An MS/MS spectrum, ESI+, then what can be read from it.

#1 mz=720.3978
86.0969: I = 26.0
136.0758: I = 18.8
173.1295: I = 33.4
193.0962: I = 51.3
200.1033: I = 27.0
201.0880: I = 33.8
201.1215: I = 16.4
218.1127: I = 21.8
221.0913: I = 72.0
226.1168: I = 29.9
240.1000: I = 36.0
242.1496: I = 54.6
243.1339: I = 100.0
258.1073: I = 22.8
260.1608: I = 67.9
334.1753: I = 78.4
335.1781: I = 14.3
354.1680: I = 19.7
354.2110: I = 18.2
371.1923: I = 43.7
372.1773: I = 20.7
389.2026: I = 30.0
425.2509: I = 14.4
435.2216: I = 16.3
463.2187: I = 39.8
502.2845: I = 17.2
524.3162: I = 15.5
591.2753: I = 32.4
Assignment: Low-mass fragments fit 136.0758 C8H10NO+, 86.0969 C5H12N+. Observed at 237 s.

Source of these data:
Source given for the study: food metagenome
Mass spectrometer: maXis
Extract: ethanol
Method: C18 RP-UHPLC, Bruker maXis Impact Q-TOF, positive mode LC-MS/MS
Material: food and beverage
Project: Global Foodomics dataset 3500
Accession: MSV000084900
